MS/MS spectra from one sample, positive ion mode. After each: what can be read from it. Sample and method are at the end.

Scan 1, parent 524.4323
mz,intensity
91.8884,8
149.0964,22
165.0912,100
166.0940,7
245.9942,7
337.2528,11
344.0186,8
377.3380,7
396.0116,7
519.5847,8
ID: Likely formula C31H54O5 ([M+NH4]+, ion C31H58NO5+). This scan alone may not settle the call. Confidence 0.72. tR 315 s.
Assigned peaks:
- 149.0964 = C10H13O+
- 165.0912 = C10H13O2+

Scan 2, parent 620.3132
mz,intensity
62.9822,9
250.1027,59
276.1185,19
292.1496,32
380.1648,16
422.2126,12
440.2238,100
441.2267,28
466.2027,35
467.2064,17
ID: Tentatively CCOc1ccc(NC(=O)c2c(-c3ccccc3)c(-c3ccc(F)cc3)n(CCC(O)CC(O)CC(=O)O)c2C(C)C)cc1 or a related isomer (C35H39FN2O6, [M+NH4]+). Likely class: Pyrroles. Confidence 0.52. tR 282 s.
Assigned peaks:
- 250.1027 = C17H13FN+
- 276.1185 = C19H15FN+
- 292.1496 = C20H19FN+
- 380.1648 = C26H22NO2+
- 466.2027 = C27H29FNO5+ (loss of C8H14N2O)
Structure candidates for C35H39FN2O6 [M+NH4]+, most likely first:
- CC(C)c1c(C(=O)Nc2ccc(CCO)cc2)c(-c2ccccc2)c(-c2ccc(F)cc2)n1CCC(O)CC(O)CC(=O)O (29%)
- CCOc1ccc(NC(=O)c2c(-c3ccccc3)c(-c3ccc(F)cc3)n(CCC(O)CC(O)CC(=O)O)c2C(C)C)cc1 (22%)
- CC(C)c1c(C(=O)Nc2ccc(C(C)O)cc2)c(-c2ccccc2)c(-c2ccc(F)cc2)n1CCC(O)CC(O)CC(=O)O (10%)
- none of these (39%)

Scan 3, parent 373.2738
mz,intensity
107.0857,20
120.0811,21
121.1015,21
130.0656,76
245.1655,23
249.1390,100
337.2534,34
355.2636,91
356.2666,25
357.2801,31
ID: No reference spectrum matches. No confident formula. Mass differences fit H2O to 355.2636, 2 H2O to 337.2534. Low-mass fragments fit 130.0656 C9H8N+, 121.1015 C9H13+, 120.0811 C8H10N+, 107.0857 C8H11+. Commonly read as 130.0656 (indole methylene), 120.0811 (phenylalanine immonium), though other structures fit. tR 299 s.

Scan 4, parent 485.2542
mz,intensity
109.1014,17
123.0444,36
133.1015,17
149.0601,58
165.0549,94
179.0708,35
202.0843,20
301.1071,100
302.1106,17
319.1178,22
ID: Ion formula probably C28H37O7+. Confidence 0.81. tR 242 s.
Assigned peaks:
- 109.1014 = C8H13+
- 123.0444 = C7H7O2+
- 133.1015 = C10H13+
- 149.0601 = C9H9O2+
- 165.0549 = C9H9O3+
- 179.0708 = C10H11O3+
- 301.1071 = C17H17O5+ (loss of C11H20O2)
- 319.1178 = C17H19O6+ (loss of C11H18O)

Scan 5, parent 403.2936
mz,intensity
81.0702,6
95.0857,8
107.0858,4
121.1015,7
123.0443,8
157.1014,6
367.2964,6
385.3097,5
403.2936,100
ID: Likely formula C22H40N2O3 ([M+Na]+, ion C22H40N2NaO3+). Another ion of the same compound would help confirm this. Confidence 0.71. tR 246 s.
Assigned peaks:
- 81.0702 = C6H9+
- 95.0857 = C7H11+
- 107.0858 = C8H11+
- 121.1015 = C9H13+
- 123.0443 = C7H7O2+
- 157.1014 = C12H13+
- 367.2964 = C21H39N2O3+ (loss of CHNa)
- 403.2936 = precursor

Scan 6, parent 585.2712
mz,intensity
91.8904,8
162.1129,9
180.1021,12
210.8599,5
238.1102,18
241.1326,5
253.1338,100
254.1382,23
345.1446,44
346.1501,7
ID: Likely formula C33H36N4O6 ([M+H]+, ion C33H37N4O6+). Likely class: Tetrapyrroles and derivatives. Confidence 0.90. tR 244 s.
Assigned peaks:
- 162.1129 = C7H16NO3+
- 180.1021 = C10H14NO2+
- 238.1102 = C15H14N2O+•
- 253.1338 = C16H17N2O+
- 345.1446 = C18H21N2O5+
Structure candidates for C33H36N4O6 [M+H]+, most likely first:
- C=CC1=C(C)C(=Cc2[nH]c(Cc3[nH]c(C=C4NC(=O)C(C)=C4CCC(=O)O)c(CCC(=O)O)c3C)c(C)c2C=C)NC1=O (14%)
- C=CC1=C(C)C(=O)NC1=Cc1[nH]c(Cc2[nH]c(C=C3NC(=O)C(C)=C3CCC(=O)O)c(CCC(=O)O)c2C)c(C=C)c1C (7%)
- C=C=c1c(C)c(O)[nH]c1=Cc1[nH]c(Cc2[nH]c(C=c3[nH]c(O)c(C)c3=CCC(=O)O)c(CCC(=O)O)c2C)c(C)c1C=C (4%)
- none of these (75%)

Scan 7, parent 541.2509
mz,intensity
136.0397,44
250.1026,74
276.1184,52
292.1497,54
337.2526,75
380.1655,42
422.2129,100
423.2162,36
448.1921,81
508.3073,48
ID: Likely formula C33H33FN2O4 ([M+H]+, ion C33H34FN2O4+). Likely class: Pyrroles. Confidence 0.95. tR 307 s.
Assigned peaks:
- 136.0397 = C7H6NO2+
- 250.1026 = C17H13FN+
- 276.1184 = C19H15FN+
- 292.1497 = C20H19FN+
Structure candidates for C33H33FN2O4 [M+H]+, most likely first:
- atorvastatin lactone, CC(C)c1c(C(=O)Nc2ccccc2)c(-c2ccccc2)c(-c2ccc(F)cc2)n1CCC1CC(O)CC(=O)O1 (28%)
- CC(C)c1c(C(=O)Nc2ccccc2)c(-c2ccccc2)c(-c2ccc(F)cc2)n1CCC(O)CC=CC(=O)O (19%)
- none of these (53%)

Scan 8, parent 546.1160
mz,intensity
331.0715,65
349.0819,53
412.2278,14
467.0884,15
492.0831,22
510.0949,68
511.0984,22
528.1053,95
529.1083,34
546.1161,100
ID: Ion formula probably C27H20N3O10+. The call may need more than this one scan. Confidence 0.63. tR 251 s.
Assigned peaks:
- 331.0715 = C19H11N2O4+
- 349.0819 = C19H13N2O5+ (loss of C8H7NO5)
- 467.0884 = C26H15N2O7+ (loss of CH5NO3)
- 492.0831 = C27H14N3O7+ (loss of 3 H2O)
- 510.0949 = C27H16N3O8+ (loss of 2 H2O)
- 528.1053 = C27H18N3O9+ (loss of H2O)
- 546.1161 = precursor

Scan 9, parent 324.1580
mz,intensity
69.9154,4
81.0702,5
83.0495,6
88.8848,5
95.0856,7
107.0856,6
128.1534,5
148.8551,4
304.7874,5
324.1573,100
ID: Ion formula probably C18H23NNaO3+. Another ion of the same compound would help confirm this. tR 241 s.

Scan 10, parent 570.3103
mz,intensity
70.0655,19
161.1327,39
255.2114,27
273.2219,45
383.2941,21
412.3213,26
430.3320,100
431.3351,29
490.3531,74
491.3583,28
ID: Likely formula C29H47NO8S ([M+H]+, ion C29H48NO8S+). Likely class: Steroids and steroid derivatives. Confidence 0.89. tR 230 s.
Assigned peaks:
- 70.0655 = C4H8N+
- 161.1327 = C12H17+
- 255.2114 = C19H27+
- 273.2219 = C19H29O+
- 383.2941 = C26H39O2+ (loss of C3H9NO6S)
- 412.3213 = C27H42NO2+ (loss of C2H6O6S)
- 430.3320 = C27H44NO3+ (loss of C2H4O5S)
- 490.3531 = C29H48NO5+ (loss of SO3)

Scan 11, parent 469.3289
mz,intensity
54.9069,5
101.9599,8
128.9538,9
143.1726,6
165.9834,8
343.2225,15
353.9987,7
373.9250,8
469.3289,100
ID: Ion formula probably C28H46NaO4+. Another ion of the same compound would help confirm this. tR 333 s.

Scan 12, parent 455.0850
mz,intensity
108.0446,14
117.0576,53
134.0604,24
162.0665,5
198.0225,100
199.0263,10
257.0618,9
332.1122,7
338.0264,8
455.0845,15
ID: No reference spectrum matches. Candidate ion formulas, none certain: C21H19N4O4S2+ (95% of fragment height). Low-mass fragments fit 108.0446 C6H6NO+. tR 227 s.

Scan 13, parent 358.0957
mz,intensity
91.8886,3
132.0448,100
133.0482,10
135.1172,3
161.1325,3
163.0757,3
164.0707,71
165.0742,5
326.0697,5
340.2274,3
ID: [M+H]+ of C18H16ClN3O3, probably COC(=O)Nc1ccccc1COc1ccn(-c2ccc(Cl)cc2)n1. Confidence 0.73. tR 326 s.
Assigned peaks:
- 132.0448 = C8H6NO+
- 164.0707 = C9H10NO2+ (*Cc1ccccc1NC(=O)OC)
- 326.0697 = C17H13ClN3O2+ (loss of CH4O)
Structure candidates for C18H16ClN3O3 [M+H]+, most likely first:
- COC(=O)Nc1ccccc1COc1ccn(-c2ccc(Cl)cc2)n1 (73%)
- none of these (27%)

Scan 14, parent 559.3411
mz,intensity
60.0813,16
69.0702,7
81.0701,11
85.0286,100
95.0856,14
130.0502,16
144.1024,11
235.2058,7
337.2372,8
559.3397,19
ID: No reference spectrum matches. No confident formula. Low-mass fragments fit 144.1024 C7H14NO2+, 130.0502 C5H8NO3+, 95.0856 C7H11+, 85.0286 C4H5O2+, 81.0701 C6H9+, 69.0702 C5H9+, 60.0813 C3H10N+. Commonly read as 85.0286 (the acylcarnitine marker), though other structures fit. tR 269 s.

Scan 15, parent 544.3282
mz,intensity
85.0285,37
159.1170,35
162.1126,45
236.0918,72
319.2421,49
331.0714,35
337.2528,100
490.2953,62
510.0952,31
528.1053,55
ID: Likely formula C31H45NO7 ([M+H]+, ion C31H46NO7+). Confidence 0.90. tR 250 s.
Assigned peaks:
- 85.0285 = C4H5O2+
- 159.1170 = C12H15+
- 162.1126 = C7H16NO3+
- 236.0918 = C12H14NO4+
- 319.2421 = C24H31+
- 337.2528 = C24H33O+
- 490.2953 = C31H40NO4+ (loss of 3 H2O)
Structure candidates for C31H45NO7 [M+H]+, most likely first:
- CC(CCC(=O)Nc1ccc(O)c(C(=O)O)c1)C1CCC2C3C(O)CC4CC(O)CCC4(C)C3CC(O)C12C (in silico) (17%)
- none of these (83%)

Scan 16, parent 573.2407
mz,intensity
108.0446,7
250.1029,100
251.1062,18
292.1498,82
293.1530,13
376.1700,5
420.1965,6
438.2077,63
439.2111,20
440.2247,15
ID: Likely formula C33H33FN2O6 ([M+H]+, ion C33H34FN2O6+). Likely class: Pyrroles. Confidence 0.85. tR 257 s.
Assigned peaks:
- 108.0446 = C6H6NO+
- 250.1029 = C17H13FN+
- 292.1498 = C20H19FN+
- 376.1700 = C27H22NO+ (loss of C6H12FNO5)

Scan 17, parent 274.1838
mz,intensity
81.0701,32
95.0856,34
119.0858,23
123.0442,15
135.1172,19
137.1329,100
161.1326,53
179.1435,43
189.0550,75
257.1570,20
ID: Ion formula probably C14H28NO2S+. Confidence 0.78. tR 233 s.
Assigned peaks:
- 81.0701 = C6H9+ (loss of C8H19NO2S)
- 95.0856 = C7H11+ (loss of C7H17NO2S)
- 119.0858 = C9H11+ (loss of C5H17NO2S)
- 123.0442 = C7H7O2+ (loss of C7H21NS)
- 135.1172 = C10H15+ (loss of C4H13NO2S)
- 137.1329 = C10H17+ (loss of C4H11NO2S)
- 161.1326 = C12H17+ (loss of C2H11NO2S)
- 179.1435 = C12H19O+ (loss of C2H9NOS)
- 257.1570 = C14H25O2S+ (loss of NH3)

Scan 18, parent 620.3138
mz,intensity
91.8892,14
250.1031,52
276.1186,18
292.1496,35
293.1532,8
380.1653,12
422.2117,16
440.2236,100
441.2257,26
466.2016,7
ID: Tentatively CCOc1ccc(NC(=O)c2c(-c3ccccc3)c(-c3ccc(F)cc3)n(CCC(O)CC(O)CC(=O)O)c2C(C)C)cc1 or a related isomer (C35H39FN2O6, [M+NH4]+). Likely class: Pyrroles. Confidence 0.52. tR 249 s.
Assigned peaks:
- 292.1496 = C20H19FN+
- 422.2117 = C29H28NO2+ (loss of C6H15FN2O4)
Structure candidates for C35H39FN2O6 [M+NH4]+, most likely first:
- CC(C)c1c(C(=O)Nc2ccc(CCO)cc2)c(-c2ccccc2)c(-c2ccc(F)cc2)n1CCC(O)CC(O)CC(=O)O (29%)
- CCOc1ccc(NC(=O)c2c(-c3ccccc3)c(-c3ccc(F)cc3)n(CCC(O)CC(O)CC(=O)O)c2C(C)C)cc1 (22%)
- CC(C)c1c(C(=O)Nc2ccc(C(C)O)cc2)c(-c2ccccc2)c(-c2ccc(F)cc2)n1CCC(O)CC(O)CC(=O)O (10%)
- none of these (39%)

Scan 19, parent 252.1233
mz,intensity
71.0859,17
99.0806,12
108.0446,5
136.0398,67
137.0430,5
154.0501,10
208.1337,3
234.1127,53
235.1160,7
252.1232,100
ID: Likely formula C13H17NO4 ([M+H]+, ion C13H18NO4+). Likely class: Benzene and substituted derivatives. Confidence 0.99. tR 230 s.
Assigned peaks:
- 71.0859 = C5H11+ (loss of C8H7NO4)
- 99.0806 = C6H11O+ (loss of C7H7NO3)
- 108.0446 = C6H6NO+ (loss of C7H12O3)
- 136.0398 = C7H6NO2+ (loss of C6H12O2)
- 154.0501 = C7H8NO3+ (loss of C6H10O)
- 208.1337 = C12H18NO2+ (loss of CO2)
- 234.1127 = C13H16NO3+ (loss of H2O)
- 252.1232 = precursor
Structure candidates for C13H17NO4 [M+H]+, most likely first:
- 2-hydroxy-5-(3-methylpentanoylamino)benzoic acid, CCC(C)CC(=O)Nc1ccc(O)c(C(=O)O)c1 (18%)
- 5-(hexanoylamino)-2-hydroxybenzoic acid, CCCCCC(=O)Nc1ccc(O)c(C(=O)O)c1 (14%)
- none of these (68%)

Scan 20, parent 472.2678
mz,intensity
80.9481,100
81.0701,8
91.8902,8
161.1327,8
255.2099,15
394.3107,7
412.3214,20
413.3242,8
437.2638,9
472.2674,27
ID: Composition C25H39NNaO6+; not identified further. Another ion of the same compound would help confirm this. Some main peaks are unassigned, so the spectrum may be mixed. tR 298 s.

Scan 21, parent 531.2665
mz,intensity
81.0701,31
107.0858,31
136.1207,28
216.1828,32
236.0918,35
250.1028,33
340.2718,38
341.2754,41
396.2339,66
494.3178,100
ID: Likely formula C32H35FN2O4 ([M+H]+, ion C32H36FN2O4+). This scan alone may not settle the call. Confidence 0.87. tR 303 s.
Assigned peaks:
- 81.0701 = C6H9+
- 107.0858 = C8H11+
- 236.0918 = C12H14NO4+
- 250.1028 = C17H13FN+
Structure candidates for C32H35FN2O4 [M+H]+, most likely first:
- CC(O)CC(O)CCn1c(-c2ccc(F)cc2)c(-c2ccccc2)c(C(=O)Nc2ccc(O)cc2)c1C(C)C (in silico) (11%)
- CC(O)CC(O)CCn1c(-c2ccc(F)cc2)c(-c2ccccc2)c(C(=O)Nc2ccccc2O)c1C(C)C (in silico) (6%)
- none of these (83%)

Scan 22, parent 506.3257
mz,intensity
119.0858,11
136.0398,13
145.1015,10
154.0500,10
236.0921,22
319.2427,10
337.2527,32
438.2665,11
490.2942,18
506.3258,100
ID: Ion formula probably C27H49KNO5+. Another ion of the same compound would help confirm this. Confidence 0.68. tR 297 s.
Assigned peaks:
- 119.0858 = C9H11+
- 136.0398 = C7H6NO2+
- 145.1015 = C11H13+
- 154.0500 = C7H8NO3+
- 319.2427 = C24H31+ (loss of C3H18KNO5)
- 337.2527 = C24H33O+ (loss of C3H16KNO4)
- 490.2942 = C26H45KNO5+ (loss of CH4)
- 506.3258 = precursor

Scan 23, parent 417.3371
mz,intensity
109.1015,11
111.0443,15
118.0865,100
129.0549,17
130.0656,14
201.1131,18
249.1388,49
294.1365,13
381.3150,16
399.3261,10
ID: Ion formula probably C27H45O3+. Some main peaks are unassigned, so the spectrum may be mixed. tR 260 s.

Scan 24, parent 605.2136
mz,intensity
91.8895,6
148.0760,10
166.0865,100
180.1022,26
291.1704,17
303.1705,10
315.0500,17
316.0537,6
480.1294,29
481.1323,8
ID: Ion formula probably C32H33N2O10+. Confidence 0.53. tR 231 s.
Assigned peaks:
- 148.0760 = C9H10NO+
- 166.0865 = C9H12NO2+
- 180.1022 = C10H14NO2+
- 291.1704 = C16H23N2O3+
- 303.1705 = C17H23N2O3+
- 315.0500 = C16H11O7+
- 480.1294 = C25H22NO9+ (loss of C7H11NO)

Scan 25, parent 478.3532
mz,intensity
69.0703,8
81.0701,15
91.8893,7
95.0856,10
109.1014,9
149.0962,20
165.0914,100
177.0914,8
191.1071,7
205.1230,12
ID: Likely formula C28H44O5 ([M+NH4]+, ion C28H48NO5+). Confidence 0.78. tR 343 s.
Assigned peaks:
- 69.0703 = C5H9+
- 81.0701 = C6H9+
- 95.0856 = C7H11+
- 109.1014 = C8H13+
- 149.0962 = C10H13O+
- 165.0914 = C10H13O2+
- 177.0914 = C11H13O2+
- 191.1071 = C12H15O2+
- 205.1230 = C13H17O2+

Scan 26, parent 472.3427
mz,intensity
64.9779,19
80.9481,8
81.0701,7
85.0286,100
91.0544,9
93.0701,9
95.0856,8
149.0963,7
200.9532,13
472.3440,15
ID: Ion formula probably C29H46NO4+. Confidence 0.83. tR 321 s.
Assigned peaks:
- 81.0701 = C6H9+
- 85.0286 = C4H5O2+
- 91.0544 = C7H7+
- 93.0701 = C7H9+
- 95.0856 = C7H11+
- 149.0963 = C10H13O+
- 472.3440 = precursor

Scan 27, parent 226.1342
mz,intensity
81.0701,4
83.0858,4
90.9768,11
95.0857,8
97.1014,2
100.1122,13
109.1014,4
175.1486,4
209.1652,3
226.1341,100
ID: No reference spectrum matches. No confident formula. Low-mass fragments fit 109.1014 C8H13+, 100.1122 C6H14N+, 97.1014 C7H13+, 95.0857 C7H11+, 83.0858 C6H11+, 81.0701 C6H9+. tR 246 s.

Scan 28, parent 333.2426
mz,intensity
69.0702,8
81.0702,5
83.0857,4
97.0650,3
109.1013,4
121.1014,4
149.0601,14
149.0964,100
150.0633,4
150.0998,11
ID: Likely formula C21H32O3 ([M+H]+, ion C21H33O3+). Confidence 0.81. tR 300 s.
Assigned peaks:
- 69.0702 = C5H9+
- 81.0702 = C6H9+
- 121.1014 = C9H13+
- 149.0601 = C9H9O2+ (loss of C12H24O)
- 149.0964 = C10H13O+ (loss of C11H20O2)
Structure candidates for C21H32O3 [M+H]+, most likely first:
- 14-(furan-3-yl)-3,7,11-trimethyltetradeca-8,10-dienoic acid, CC(=CC=CC(C)CCCC(C)CC(=O)O)CCCc1ccoc1 (15%)
- Cc1cc(C)c2c(c1C)OC(C)(CCCC(C)CCC(=O)O)CC2 (in silico) (14%)
- Cc1c(C)c2c(c(C)c1CC(=O)O)CCC(C)(CCCC(C)C)O2 (7%)
- none of these (64%)

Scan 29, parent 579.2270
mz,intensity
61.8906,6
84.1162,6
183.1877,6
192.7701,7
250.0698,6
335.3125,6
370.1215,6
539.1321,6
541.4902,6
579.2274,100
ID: Composition C33H33FN2NaO5+; not identified further. Another ion of the same compound would help confirm this. tR 263 s.

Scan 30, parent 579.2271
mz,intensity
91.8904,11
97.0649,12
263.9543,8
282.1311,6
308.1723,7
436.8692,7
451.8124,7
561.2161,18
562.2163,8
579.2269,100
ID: Composition C33H33FN2NaO5+; not identified further. Another ion of the same compound would help confirm this. tR 298 s.

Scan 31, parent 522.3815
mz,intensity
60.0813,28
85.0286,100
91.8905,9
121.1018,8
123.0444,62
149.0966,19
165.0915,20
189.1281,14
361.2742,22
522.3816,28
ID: Likely formula C30H51NO6 ([M+H]+, ion C30H52NO6+). Confidence 0.79. tR 284 s.
Assigned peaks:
- 60.0813 = C3H10N+
- 85.0286 = C4H5O2+
- 121.1018 = C9H13+
- 123.0444 = C7H7O2+
- 149.0966 = C10H13O+
- 165.0915 = C10H13O2+
- 189.1281 = C13H17O+
- 361.2742 = C23H37O3+ (loss of C7H15NO3)
- 522.3816 = precursor
Structure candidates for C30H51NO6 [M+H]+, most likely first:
- C[N+](C)(C)CC(CC(=O)[O-])OC(=O)CCCCCCCCCCCCCCCCc1cc(O)cc(O)c1 (in silico) (13%)
- CC(CCCCCCCCCCCCCCc1cc(O)cc(O)c1)C(=O)OC(CC(=O)[O-])C[N+](C)(C)C (in silico) (4%)
- none of these (83%)

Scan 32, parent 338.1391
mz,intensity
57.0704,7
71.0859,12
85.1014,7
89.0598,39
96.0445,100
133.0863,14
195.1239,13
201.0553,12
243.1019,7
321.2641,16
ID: Ion formula probably C20H20NO4+. Confidence 0.57. tR 302 s.
Assigned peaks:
- 57.0704 = C4H9+
- 71.0859 = C5H11+
- 85.1014 = C6H13+
- 96.0445 = C5H6NO+
- 201.0553 = C12H9O3+ (loss of C8H11NO)
- 243.1019 = C15H15O3+ (loss of C5H5NO)

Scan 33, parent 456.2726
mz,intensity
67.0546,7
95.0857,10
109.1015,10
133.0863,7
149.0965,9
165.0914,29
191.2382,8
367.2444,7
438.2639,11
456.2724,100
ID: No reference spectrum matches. Candidate ion formulas, none certain: C22H43KNO6+ (74% of fragment height). Low-mass fragments fit 165.0914 C10H13O2+, 149.0965 C10H13O+, 133.0863 C6H13O3+, 109.1015 C8H13+, 95.0857 C7H11+, 67.0546 C5H7+. Commonly read as 133.0863 (polyethylene glycol unit), though other structures fit. tR 338 s.

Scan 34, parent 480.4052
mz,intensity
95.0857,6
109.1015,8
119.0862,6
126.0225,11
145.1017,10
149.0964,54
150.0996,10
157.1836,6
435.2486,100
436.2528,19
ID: Ion formula probably C29H54NO4+. Some main peaks are unassigned, so the spectrum may be mixed. tR 278 s.

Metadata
Sample origin: Homo sapiens
MS platform: Q Exactive
Preparation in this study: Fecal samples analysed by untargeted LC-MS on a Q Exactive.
Material: feces
Clinical group: inflammatory bowel disease
Dataset: IBD Stool Samples Metabolomics
Keywords: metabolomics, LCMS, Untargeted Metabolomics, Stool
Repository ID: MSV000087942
